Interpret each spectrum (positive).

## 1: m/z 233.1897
| 57.071 | 19 | C4H9+
| 71.086 | 20 | C5H11+
| 72.089 | 1 |
| 85.102 | 10 | C6H13+
| 86.105 | 1 |
| 89.060 | 23 |
| 96.922 | 2 |
| 107.070 | 12 |
| 113.096 | 1 | C7H13O+
| 133.065 | 1 |
| 149.096 | 1 | C10H13O+ (loss of C6H12)
| 217.158 | 11 | C15H21O+ (loss of CH4)
| 218.162 | 2 |
| 233.190 | 100 | C16H25O+ precursor
Assignment: Ion formula probably C16H25O+. (p = 0.83). Retention time: 5.0 min.
Structure candidates for C16H24O [M+H]+, most likely first: 10% 1-(3,5-ditert-butylphenyl)ethanone, CC(=O)c1cc(C(C)(C)C)cc(C(C)(C)C)c1; 90% something else

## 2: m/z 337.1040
| 57.071 | 13 | C4H9+
| 71.086 | 30 | C5H11+
| 85.102 | 18 | C6H13+
| 89.060 | 100 |
| 107.070 | 6 | C4H11O3+
| 133.086 | 39 |
| 151.096 | 5 |
| 177.112 | 7 |
| 195.122 | 31 |
| 215.200 | 3 |
| 321.263 | 37 |
| 337.104 | 58 | C18H18NaO5+ precursor
Assignment: [M+Na]+ of C18H18O5, probably Diethylene glycol dibenzoate, O=C(OCCOCCOC(=O)c1ccccc1)c1ccccc1. Likely class: Benzene and substituted derivatives. This ion alone may not settle the call. (p = 0.78). Retention time: 5.0 min.

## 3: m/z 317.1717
| 55.055 | 9 | C4H7+
| 57.071 | 12 | C4H9+
| 69.070 | 22 | C5H9+
| 81.070 | 15 | C6H9+
| 83.086 | 17 | C6H11+
| 95.086 | 17 | C7H11+
| 97.102 | 10 | C7H13+
| 109.101 | 17 | C8H13+
| 123.117 | 11 | C9H15+
| 149.059 | 12 | C9H9O2+
| 150.063 | 13 |
| 261.109 | 60 | C13H18NaO4+ (loss of C4H8)
| 270.278 | 18 |
| 317.172 | 100 | C17H26NaO4+ precursor
Assignment: C17H26NaO4+; most likely C17H26O4 as [M+Na]+. No structure assigned. (p = 0.73). Retention time: 5.0 min.

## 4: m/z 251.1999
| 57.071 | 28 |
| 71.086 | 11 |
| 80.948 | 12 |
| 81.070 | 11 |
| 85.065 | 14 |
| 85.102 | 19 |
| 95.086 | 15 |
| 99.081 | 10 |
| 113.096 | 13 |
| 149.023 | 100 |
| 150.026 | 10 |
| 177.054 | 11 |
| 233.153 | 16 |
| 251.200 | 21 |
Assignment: Ion formula probably C16H27O2+. Retention time: 5.1 min.

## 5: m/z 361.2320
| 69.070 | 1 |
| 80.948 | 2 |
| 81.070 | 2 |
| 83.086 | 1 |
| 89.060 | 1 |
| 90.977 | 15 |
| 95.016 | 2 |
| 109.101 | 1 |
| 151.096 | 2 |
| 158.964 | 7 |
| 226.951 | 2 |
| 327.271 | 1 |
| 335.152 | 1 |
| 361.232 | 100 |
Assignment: By mass alone: 109.101 C8H13+, 89.060 C4H9O2+, 83.086 C6H11+, 81.070 C6H9+, 69.070 C5H9+. Retention time: 5.1 min.

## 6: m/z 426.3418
| 55.055 | 7 | C4H7+
| 57.071 | 11 | C4H9+
| 80.948 | 10 |
| 89.060 | 100 | C4H9O2+
| 90.064 | 12 |
| 90.977 | 15 |
| 95.086 | 10 | C7H11+
| 96.922 | 7 |
| 121.028 | 11 | C7H5O2+
| 133.086 | 59 | C6H13O3+
| 177.112 | 16 | C8H17O4+
| 195.122 | 16 | C8H19O5+
| 196.126 | 12 |
| 283.175 | 48 | C12H27O7+
Assignment: C21H48NO7+; most likely C21H44O7 as [M+NH4]+. No structure assigned. Likely class: Organooxygen compounds. (p = 0.90). Retention time: 4.9 min.
Structure candidates for C21H44O7 [M+NH4]+, most likely first: 7% CCCCCCC(CC)OCCOCCOCCOCCOCCOCCO; 6% CCCCCCCC(C)OCCOCCOCCOCCOCCOCCO (in silico); 5% CCCCCCCCCOCCOCCOCCOCCOCCOCCO; 4% CCCCC(CCCC)OCCOCCOCCOCCOCCOCCO (in silico); 3% CCCCCC(CCC)OCCOCCOCCOCCOCCOCCO; 75% something else

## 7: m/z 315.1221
| 88.076 | 4 |
| 105.034 | 15 | C7H5O+ benzoyl
| 149.060 | 100 | C9H9O2+ (piece *CCOC(=O)c1ccccc1)
| 150.063 | 12 |
Assignment: [M+H]+ of C18H18O5, probably Diethylene glycol dibenzoate, O=C(OCCOCCOC(=O)c1ccccc1)c1ccccc1. (p = 0.84). Retention time: 5.0 min.
Structure candidates for C18H18O5 [M+H]+, most likely first: 84% Diethylene glycol dibenzoate, O=C(OCCOCCOC(=O)c1ccccc1)c1ccccc1; 16% something else

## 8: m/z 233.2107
| 57.071 | 42 | C4H9+
| 71.086 | 76 | C5H11+
| 72.089 | 6 |
| 85.102 | 38 | C6H13+
| 86.105 | 4 |
| 89.060 | 100 |
| 90.063 | 6 |
| 96.922 | 7 |
| 98.919 | 4 |
| 107.070 | 53 | C4H11O3+
| 108.074 | 4 |
| 217.158 | 3 |
Assignment: [M+H]+ of C13H28O3; best candidate, uncertain: 2-(2-nonoxyethoxy)ethanol, CCCCCCCCCOCCOCCO. Likely class: Organooxygen compounds. (p = 0.58). Retention time: 5.0 min.
Structure candidates for C13H28O3 [M+H]+, most likely first: 58% 2-(2-nonoxyethoxy)ethanol, CCCCCCCCCOCCOCCO; 4% 2-[2-(7-methyloctoxy)ethoxy]ethanol, CC(C)CCCCCCOCCOCCO; 38% something else

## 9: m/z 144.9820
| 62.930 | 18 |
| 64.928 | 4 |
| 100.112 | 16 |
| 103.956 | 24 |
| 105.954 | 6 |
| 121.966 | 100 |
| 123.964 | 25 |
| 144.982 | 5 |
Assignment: Likely inorganic or metal-containing ion. (p = 0.80). Retention time: 4.9 min.

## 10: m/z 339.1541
| 57.071 | 29 | C4H9+
| 62.982 | 13 |
| 71.086 | 36 | C5H11+
| 85.102 | 17 | C6H13+
| 89.060 | 100 | C4H9O2+
| 90.063 | 11 |
| 90.977 | 35 |
| 95.086 | 13 | C7H11+
| 109.101 | 10 | C8H13+
| 133.086 | 45 | C6H13O3+
| 195.123 | 60 | C8H19O5+
| 196.126 | 15 |
| 283.091 | 20 |
| 339.154 | 35 | C16H23N2O6+ precursor
Assignment: Ion formula probably C16H23N2O6+. The call may need more than this one scan. (p = 0.56). Retention time: 5.0 min.

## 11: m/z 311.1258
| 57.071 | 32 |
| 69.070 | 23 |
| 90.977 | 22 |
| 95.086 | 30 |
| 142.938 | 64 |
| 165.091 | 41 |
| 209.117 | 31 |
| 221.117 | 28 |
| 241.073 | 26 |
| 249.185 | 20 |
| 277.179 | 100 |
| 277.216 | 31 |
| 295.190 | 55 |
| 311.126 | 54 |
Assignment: By mass alone: 95.086 C7H11+, 69.070 C5H9+. Retention time: 5.0 min.

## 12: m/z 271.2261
| 57.071 | 26 | C4H9+
| 69.070 | 24 | C5H9+
| 81.070 | 32 | C6H9+
| 83.086 | 24 | C6H11+
| 90.977 | 100 |
| 95.086 | 44 | C7H11+
| 97.102 | 21 | C7H13+
| 109.101 | 28 | C8H13+
| 135.117 | 16 | C10H15+
| 173.096 | 23 |
| 217.195 | 22 | C16H25+ (loss of 3 H2O)
| 235.205 | 18 | C16H27O+ (loss of 2 H2O)
| 237.184 | 28 |
| 254.112 | 51 |
Assignment: C16H31O3+; most likely C16H30O3 as [M+H]+. No structure assigned. (p = 0.73). Retention time: 5.0 min.

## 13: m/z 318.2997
| 56.050 | 5 | C3H6N+
| 57.071 | 3 | C4H9+
| 58.066 | 5 | C3H8N+
| 71.086 | 3 | C5H11+
| 74.061 | 8 | C3H8NO+
| 88.076 | 9 | C4H10NO+
| 107.071 | 2 | C4H11O3+
| 118.086 | 4 | C5H12NO2+
| 122.081 | 8 | C4H12NO3+
| 197.190 | 2 |
| 270.279 | 33 | C17H36NO+ (loss of CH4O2)
| 271.282 | 7 |
| 300.289 | 2 |
| 318.300 | 100 | C18H40NO3+ precursor
Assignment: [M+H]+ of C18H39NO3; a weak lead is N,N-bis(2-hydroxyethyl)tetradecan-1-amine oxide, CCCCCCCCCCCCCC[N+]([O-])(CCO)CCO or something close to it. Likely class: Organonitrogen compounds. (p = 0.69). Retention time: 4.9 min.
Structure candidates for C18H39NO3 [M+H]+, most likely first: 69% N,N-bis(2-hydroxyethyl)tetradecan-1-amine oxide, CCCCCCCCCCCCCC[N+]([O-])(CCO)CCO; 31% something else

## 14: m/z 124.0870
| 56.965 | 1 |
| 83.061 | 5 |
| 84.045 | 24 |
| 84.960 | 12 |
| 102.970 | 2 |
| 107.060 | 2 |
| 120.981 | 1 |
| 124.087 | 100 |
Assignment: Ion formula probably C6H10N3+. Retention time: 5.0 min.

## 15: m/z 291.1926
| 57.071 | 5 | C4H9+
| 71.086 | 3 | C5H11+
| 80.948 | 4 |
| 81.070 | 2 | C6H9+
| 85.102 | 4 | C6H13+
| 89.060 | 5 |
| 90.977 | 4 |
| 95.086 | 4 | C7H11+
| 121.101 | 1 | C9H13+
| 151.096 | 2 |
| 156.987 | 2 |
| 265.179 | 3 | C14H26NaO3+ (loss of C2H2)
| 275.201 | 2 |
| 291.192 | 100 | C16H28NaO3+ precursor
Assignment: Ion formula probably C16H28NaO3+. (p = 0.82). Retention time: 5.1 min.

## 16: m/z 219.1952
| 55.055 | 40 | C4H7+
| 57.071 | 65 | C4H9+
| 59.050 | 4 |
| 73.065 | 5 | C4H9O+
| 80.948 | 3 |
| 82.945 | 35 |
| 83.086 | 17 | C6H11+
| 89.060 | 100 |
| 90.063 | 6 |
| 90.977 | 53 |
| 101.096 | 22 | C6H13O+
| 107.070 | 17 | C4H11O3+
| 145.122 | 10 | C8H17O2+ (loss of C4H10O)
| 163.133 | 6 | C8H19O3+ (loss of C4H8)
Assignment: [M+H]+ of C12H26O3; best candidate, uncertain: 1-[2-(2-butoxyethoxy)ethoxy]butane, CCCCOCCOCCOCCCC. Likely class: Organooxygen compounds. (p = 0.69). Retention time: 4.9 min.
Structure candidates for C12H26O3 [M+H]+, most likely first: 69% 1-[2-(2-butoxyethoxy)ethoxy]butane, CCCCOCCOCCOCCCC; 31% something else

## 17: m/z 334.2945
| 57.071 | 75 | C4H9+
| 69.070 | 36 | C5H9+
| 71.086 | 34 | C5H11+
| 80.948 | 53 |
| 81.070 | 49 | C6H9+
| 83.086 | 56 | C6H11+
| 89.060 | 42 |
| 90.977 | 85 |
| 95.086 | 67 | C7H11+
| 97.102 | 45 | C7H13+
| 109.101 | 49 | C8H13+
| 123.117 | 35 | C9H15+
| 211.205 | 100 |
| 212.209 | 36 |
Assignment: Ion formula probably C18H40NO4+. Likely class: Fatty Acyls. (p = 0.89). Retention time: 5.1 min.

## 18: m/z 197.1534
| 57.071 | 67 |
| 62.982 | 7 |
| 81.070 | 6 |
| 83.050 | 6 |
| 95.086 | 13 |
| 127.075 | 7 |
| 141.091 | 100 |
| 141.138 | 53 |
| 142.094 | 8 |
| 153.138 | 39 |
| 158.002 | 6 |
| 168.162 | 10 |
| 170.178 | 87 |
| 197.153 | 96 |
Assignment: The ion is C12H21O2+. Retention time: 4.9 min.

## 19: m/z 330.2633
| 69.070 | 13 | C5H9+
| 71.086 | 17 | C5H11+
| 80.948 | 44 |
| 81.070 | 25 | C6H9+
| 83.086 | 16 | C6H11+
| 90.977 | 24 |
| 95.086 | 50 | C7H11+
| 109.101 | 21 | C8H13+
| 135.116 | 15 | C10H15+
| 149.060 | 35 | C9H9O2+
| 268.263 | 100 |
| 269.266 | 25 |
| 277.215 | 30 |
| 295.227 | 35 | C18H31O3+ (loss of H2O + NH3)
Assignment: C18H36NO4+; most likely C18H32O4 as [M+NH4]+. No structure assigned. (p = 1.00). Retention time: 4.9 min.

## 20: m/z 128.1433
| 55.055 | 4 | C4H7+ (loss of C4H11N)
| 72.081 | 15 | C4H10N+ (loss of C4H8)
| 82.066 | 7 |
| 84.045 | 7 |
| 84.081 | 6 | C5H10N+ (loss of C3H8)
| 86.007 | 4 |
| 88.076 | 4 |
| 97.008 | 4 |
| 100.025 | 4 |
| 100.112 | 11 | C6H14N+ (loss of C2H4)
| 105.004 | 4 |
| 113.120 | 3 |
| 118.035 | 3 |
| 128.143 | 100 | C8H18N+ precursor
Assignment: Ion formula probably C8H18N+. (p = 0.66). Retention time: 4.9 min.

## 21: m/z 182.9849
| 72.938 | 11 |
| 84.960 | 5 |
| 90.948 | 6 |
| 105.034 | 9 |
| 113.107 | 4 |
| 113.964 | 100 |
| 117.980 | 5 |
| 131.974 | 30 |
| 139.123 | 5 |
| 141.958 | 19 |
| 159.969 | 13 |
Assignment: Likely inorganic or metal-containing ion. (p = 0.80). Retention time: 4.9 min.

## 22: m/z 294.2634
| 57.071 | 20 | C4H9+
| 69.070 | 16 | C5H9+
| 71.086 | 33 | C5H11+
| 80.948 | 15 |
| 83.086 | 14 | C6H11+
| 85.102 | 17 | C6H13+
| 89.060 | 64 |
| 90.977 | 100 |
| 95.086 | 12 | C7H11+
| 133.086 | 17 |
| 151.096 | 48 | C6H15O4+
| 158.964 | 37 |
| 254.284 | 15 |
| 277.216 | 15 |
Assignment: C15H36NO4+; most likely C15H32O4 as [M+NH4]+. No structure assigned. Likely class: Organooxygen compounds. (p = 0.94). Retention time: 5.0 min.
Structure candidates for C15H32O4 [M+NH4]+, most likely first: 49% 2-[2-(2-nonoxyethoxy)ethoxy]ethanol, CCCCCCCCCOCCOCCOCCO; 4% 2-[2-[2-(7-methyloctoxy)ethoxy]ethoxy]ethanol, CC(C)CCCCCCOCCOCCOCCO; 4% 2-[2-[2-(6-methyloctoxy)ethoxy]ethoxy]ethanol, CCC(C)CCCCCOCCOCCOCCO; 43% something else

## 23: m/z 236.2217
| 55.055 | 27 | C4H7+
| 57.071 | 42 | C4H9+ (piece *CCCC)
| 83.086 | 13 | C6H11+
| 89.060 | 100 |
| 95.049 | 12 |
| 101.096 | 32 | C6H13O+ (piece *CCOCCCC)
| 107.070 | 22 | C4H11O3+
| 107.086 | 7 | C8H11+
| 109.065 | 13 |
| 145.122 | 27 |
| 161.132 | 7 |
| 163.133 | 18 | C8H19O3+ (piece *OCCOCCOCCCC)
| 165.127 | 9 |
| 219.195 | 28 | C12H27O3+ (loss of NH3)
Assignment: [M+NH4]+ of C12H26O3, probably 1-[2-(2-butoxyethoxy)ethoxy]butane, CCCCOCCOCCOCCCC. Likely class: Organooxygen compounds. (p = 0.74). Retention time: 4.9 min.
Structure candidates for C12H26O3 [M+NH4]+, most likely first: 74% 1-[2-(2-butoxyethoxy)ethoxy]butane, CCCCOCCOCCOCCCC; 26% something else

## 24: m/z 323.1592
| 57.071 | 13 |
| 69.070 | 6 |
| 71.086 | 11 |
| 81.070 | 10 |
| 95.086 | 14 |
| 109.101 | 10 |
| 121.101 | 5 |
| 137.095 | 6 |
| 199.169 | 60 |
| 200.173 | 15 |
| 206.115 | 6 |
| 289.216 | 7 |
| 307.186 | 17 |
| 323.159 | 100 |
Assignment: Formula candidates: C16H23N2O5+ (52% of fragment height). By mass alone: 121.101 C9H13+, 109.101 C8H13+, 95.086 C7H11+, 81.070 C6H9+, 69.070 C5H9+. Retention time: 5.1 min.

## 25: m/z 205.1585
| 57.071 | 55 | C4H9+
| 80.948 | 100 |
| 85.065 | 54 | C5H9O+
| 90.977 | 25 |
| 95.086 | 34 | C7H11+
| 105.070 | 22 | C8H9+
| 107.086 | 23 | C8H11+ (loss of C6H10O)
| 109.101 | 28 | C8H13+ (loss of C6H8O)
| 121.101 | 32 | C9H13+ (loss of C5H8O)
| 123.117 | 24 | C9H15+ (loss of C5H6O)
| 135.080 | 35 | C9H11O+ (loss of C5H10)
| 145.101 | 24 | C11H13+ (loss of C3H8O)
| 149.132 | 27 | C11H17+ (loss of C3H4O)
| 205.158 | 69 | C14H21O+ precursor
Assignment: The ion is C14H21O+. (p = 1.00). Retention time: 4.9 min.

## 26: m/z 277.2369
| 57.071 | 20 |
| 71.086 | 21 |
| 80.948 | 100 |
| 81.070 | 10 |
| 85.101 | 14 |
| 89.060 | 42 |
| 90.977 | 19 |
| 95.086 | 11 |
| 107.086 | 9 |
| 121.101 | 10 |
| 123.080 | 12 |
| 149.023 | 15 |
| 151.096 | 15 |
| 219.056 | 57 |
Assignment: The ion is C15H33O4+. Retention time: 5.0 min.

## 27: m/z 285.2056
| 57.071 | 17 | C4H9+
| 67.055 | 100 | C5H7+
| 80.948 | 30 |
| 81.070 | 41 | C6H9+
| 85.065 | 72 | C5H9O+
| 90.092 | 14 |
| 95.049 | 19 | C6H7O+
| 95.086 | 51 | C7H11+
| 109.101 | 23 | C8H13+
| 113.060 | 53 | C6H9O2+
| 121.101 | 17 | C9H13+
| 131.070 | 22 | C6H11O3+
| 251.200 | 77 |
| 269.210 | 28 |
Assignment: C16H29O4+; most likely C16H28O4 as [M+H]+. No structure assigned. (p = 0.83). Retention time: 5.1 min.

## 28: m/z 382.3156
| 57.071 | 17 | C4H9+
| 71.086 | 33 | C5H11+
| 73.065 | 4 | C4H9O+
| 85.102 | 21 | C6H13+
| 89.060 | 100 | C4H9O2+
| 90.063 | 4 |
| 133.086 | 50 | C6H13O3+
| 134.089 | 4 |
| 151.096 | 4 | C6H15O4+
| 177.112 | 8 | C8H17O4+
| 215.200 | 5 |
| 239.149 | 19 | C10H23O6+
| 365.289 | 20 |
| 366.293 | 5 |
Assignment: [M+NH4]+ of C19H40O6; a weak lead is 3,6,9,12,15-Pentaoxatetracosan-1-ol, CCCCCCCCCOCCOCCOCCOCCOCCO or something close to it. Likely class: Organooxygen compounds. (p = 0.51). Retention time: 5.0 min.
Structure candidates for C19H40O6 [M+NH4]+, most likely first: 37% 3,6,9,12,15-Pentaoxatetracosan-1-ol, CCCCCCCCCOCCOCCOCCOCCOCCO; 7% CCC(C)CCCCCOCCOCCOCCOCCOCCO; 7% CCCCCCC(C)COCCOCCOCCOCCOCCO; 5% CCCC(C)CCCCOCCOCCOCCOCCOCCO; 5% CCCCCC(C)CCOCCOCCOCCOCCOCCO; 39% something else

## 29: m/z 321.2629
| 57.071 | 19 | C4H9+
| 69.071 | 22 | C5H9+
| 71.086 | 31 | C5H11+
| 80.948 | 7 |
| 85.102 | 19 | C6H13+
| 89.060 | 100 |
| 107.071 | 5 | C4H11O3+
| 111.117 | 32 | C8H15+
| 112.121 | 12 |
| 133.086 | 26 |
| 171.138 | 6 | C10H19O2+
| 195.122 | 16 | C8H19O5+
| 199.169 | 7 |
| 321.260 | 20 |
Assignment: Ion formula probably C17H37O5+. (p = 0.51). Retention time: 5.0 min.
Structure candidates for C17H36O5 [M+H]+, most likely first: 9% 2-[2-[2-(2-nonoxyethoxy)ethoxy]ethoxy]ethanol, CCCCCCCCCOCCOCCOCCOCCO; 4% 2-[2-[2-[2-(7-methyloctoxy)ethoxy]ethoxy]ethoxy]ethanol, CC(C)CCCCCCOCCOCCOCCOCCO; 3% 2-[2-[2-[2-(6-methyloctoxy)ethoxy]ethoxy]ethoxy]ethanol, CCC(C)CCCCCOCCOCCOCCOCCO; 84% something else

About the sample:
Instrument: Q Exactive
Study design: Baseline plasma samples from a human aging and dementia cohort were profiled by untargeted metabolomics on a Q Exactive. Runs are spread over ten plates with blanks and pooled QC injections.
Sample metadata: run type: blank
Data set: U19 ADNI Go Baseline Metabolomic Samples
